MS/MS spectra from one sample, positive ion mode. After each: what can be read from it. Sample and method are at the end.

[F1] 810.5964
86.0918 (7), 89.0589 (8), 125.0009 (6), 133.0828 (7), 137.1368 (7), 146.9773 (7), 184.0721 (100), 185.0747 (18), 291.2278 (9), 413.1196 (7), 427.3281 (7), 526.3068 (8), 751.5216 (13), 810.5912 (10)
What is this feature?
Probably PC 38:4, C46H84NO8P, as [M+H]+. tR 7.3 min.
Assigned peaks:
  751.5216 C43H76O8P+
  810.5912 C46H85NO8P+ precursor

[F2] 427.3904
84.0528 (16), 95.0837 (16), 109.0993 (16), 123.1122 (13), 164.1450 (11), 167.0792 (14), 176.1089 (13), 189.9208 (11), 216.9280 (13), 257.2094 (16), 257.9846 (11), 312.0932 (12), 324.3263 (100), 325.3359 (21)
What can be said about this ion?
Ion formula probably C25H51N2O3+. tR 7.4 min.

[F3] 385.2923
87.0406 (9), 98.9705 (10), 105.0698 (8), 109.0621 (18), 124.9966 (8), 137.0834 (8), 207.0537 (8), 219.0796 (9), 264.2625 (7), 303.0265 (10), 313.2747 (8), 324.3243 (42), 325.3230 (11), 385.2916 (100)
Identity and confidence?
Fragments with one fitting formula: 105.0698 C8H9+. Formula: undetermined. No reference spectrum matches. tR 7.7 min.

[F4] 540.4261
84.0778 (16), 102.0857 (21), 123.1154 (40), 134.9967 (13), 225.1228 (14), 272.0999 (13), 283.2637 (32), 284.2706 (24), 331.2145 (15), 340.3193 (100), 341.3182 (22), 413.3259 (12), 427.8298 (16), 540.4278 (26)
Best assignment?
Ion formula probably C31H58NO6+. A better scan would help confirm this. tR 7.8 min.

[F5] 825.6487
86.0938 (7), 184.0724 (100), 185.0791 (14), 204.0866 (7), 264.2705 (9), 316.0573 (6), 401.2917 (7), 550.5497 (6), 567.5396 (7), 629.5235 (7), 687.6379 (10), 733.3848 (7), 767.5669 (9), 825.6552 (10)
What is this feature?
C47H90N2O7P+; most likely C47H86NO7P as [M+NH4]+. No structure assigned. tR 8.2 min.
Assigned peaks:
  185.0791 C9H13O4+
  767.5669 C43H80N2O7P+

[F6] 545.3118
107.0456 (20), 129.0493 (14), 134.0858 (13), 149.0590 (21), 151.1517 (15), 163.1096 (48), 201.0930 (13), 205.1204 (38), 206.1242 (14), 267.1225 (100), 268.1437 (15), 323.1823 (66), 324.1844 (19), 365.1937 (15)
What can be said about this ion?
Ion formula probably C31H45O8+. tR 8.5 min.
Structure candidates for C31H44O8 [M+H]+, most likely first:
  CC(C)(C)c1cc(CCC(=O)OCC(CO)(CO)COC(=O)CCc2ccc(O)c(C(C)(C)C)c2)ccc1O (0.38)
  other (0.62)
Assigned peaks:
  149.0590 C9H9O2+
  205.1204 C13H17O2+
  267.1225 C14H19O5+
  323.1823 C18H27O5+
  365.1937 C20H29O6+

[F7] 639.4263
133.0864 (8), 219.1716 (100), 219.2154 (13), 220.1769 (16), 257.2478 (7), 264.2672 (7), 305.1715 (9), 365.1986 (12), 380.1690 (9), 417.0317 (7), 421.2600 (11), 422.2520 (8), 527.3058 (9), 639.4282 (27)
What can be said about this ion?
Ion formula probably C39H59O7+. Another ion of the same compound would help confirm this. tR 8.5 min.
Assigned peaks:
  219.1716 C15H23O+
  257.2478 C16H33O2+
  305.1715 C18H25O4+
  421.2600 C24H37O6+
  639.4282 C39H59O7+ precursor

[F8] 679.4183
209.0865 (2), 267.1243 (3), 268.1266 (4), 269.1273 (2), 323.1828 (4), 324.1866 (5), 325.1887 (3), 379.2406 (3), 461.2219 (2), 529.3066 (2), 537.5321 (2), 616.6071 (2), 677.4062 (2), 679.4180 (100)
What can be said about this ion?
Ion formula probably C39H60NaO8+. Another ion of the same compound would help confirm this. tR 8.6 min.

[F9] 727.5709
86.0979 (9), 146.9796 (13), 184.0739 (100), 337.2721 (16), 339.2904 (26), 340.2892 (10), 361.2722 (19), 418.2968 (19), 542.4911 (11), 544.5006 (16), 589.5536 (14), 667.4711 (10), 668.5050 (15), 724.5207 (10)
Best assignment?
Tentatively the lipid SM 36:3;O2 (C41H79N2O6P, [M+H]+). A better scan would help confirm this. tR 8.8 min.
Assigned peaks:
  337.2721 C21H37O3+
  361.2722 C23H37O3+
  542.4911 C36H64NO2+
  668.5050 C38H71NO6P+

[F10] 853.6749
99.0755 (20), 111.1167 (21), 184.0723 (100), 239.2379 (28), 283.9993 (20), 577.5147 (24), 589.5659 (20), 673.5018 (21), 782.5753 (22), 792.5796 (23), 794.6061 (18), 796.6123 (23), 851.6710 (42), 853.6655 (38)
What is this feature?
Ion formula probably C49H94N2O7P+. tR 8.8 min.
Assigned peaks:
  111.1167 C8H15+
  239.2379 C16H31O+
  794.6061 C46H85NO7P+
  796.6123 C46H87NO7P+

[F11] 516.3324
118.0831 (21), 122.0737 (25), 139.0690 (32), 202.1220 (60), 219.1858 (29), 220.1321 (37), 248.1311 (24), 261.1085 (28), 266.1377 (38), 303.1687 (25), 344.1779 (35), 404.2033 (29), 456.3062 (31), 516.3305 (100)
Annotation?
C28H47NNaO6+; most likely C28H47NO6 as [M+Na]+. No structure assigned. A better scan would help confirm this. tR 8.9 min.
Assigned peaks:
  202.1220 C13H16NO+
  220.1321 C13H18NO2+
  261.1085 C13H18NaO4+
  404.2033 C20H31NNaO6+
  456.3062 C26H43NNaO4+
  516.3305 C28H47NNaO6+ precursor

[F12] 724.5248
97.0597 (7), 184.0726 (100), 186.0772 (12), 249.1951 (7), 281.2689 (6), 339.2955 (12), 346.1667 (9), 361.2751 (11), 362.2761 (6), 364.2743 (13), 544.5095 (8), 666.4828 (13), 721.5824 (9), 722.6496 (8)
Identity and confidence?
Ion formula probably C41H75NO7P+. tR 9.1 min.
Assigned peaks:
  544.5095 C36H66NO2+
  666.4828 C38H69NO6P+

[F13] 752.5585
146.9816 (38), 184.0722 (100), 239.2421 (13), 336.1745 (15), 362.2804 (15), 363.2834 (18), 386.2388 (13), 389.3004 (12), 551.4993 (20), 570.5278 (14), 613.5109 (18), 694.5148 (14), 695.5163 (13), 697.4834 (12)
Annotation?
Ion formula probably C43H79NO7P+. tR 9.2 min.
Assigned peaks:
  389.3004 C25H41O3+
  551.4993 C35H67O4+
  694.5148 C40H73NO6P+

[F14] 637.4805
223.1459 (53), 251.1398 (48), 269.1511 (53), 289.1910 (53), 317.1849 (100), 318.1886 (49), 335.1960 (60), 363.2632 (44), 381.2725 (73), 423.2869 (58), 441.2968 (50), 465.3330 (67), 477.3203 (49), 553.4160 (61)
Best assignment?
Ion formula probably C36H65N2O7+. Another ion of the same compound would help confirm this. tR 9.7 min.
Assigned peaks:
  223.1459 C17H19+
  251.1398 C13H19N2O3+
  289.1910 C17H25N2O2+
  317.1849 C18H25N2O3+
  335.1960 C18H27N2O4+
  363.2632 C21H35N2O3+
  381.2725 C21H37N2O4+
  423.2869 C23H39N2O5+
  441.2968 C23H41N2O6+
  465.3330 C26H45N2O5+
  477.3203 C28H45O6+
  553.4160 C31H57N2O6+

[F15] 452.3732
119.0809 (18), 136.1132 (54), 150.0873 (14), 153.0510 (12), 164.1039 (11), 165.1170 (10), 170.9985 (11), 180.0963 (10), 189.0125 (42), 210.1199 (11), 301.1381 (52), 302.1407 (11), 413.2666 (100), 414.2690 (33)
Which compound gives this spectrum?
Ion formula probably C27H50NO4+. Much of the strong signal is not assigned to this ion. tR 9.8 min.

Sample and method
MS platform: maXis
Run details: run type: blank
Dataset: 3D WinCF Tubes
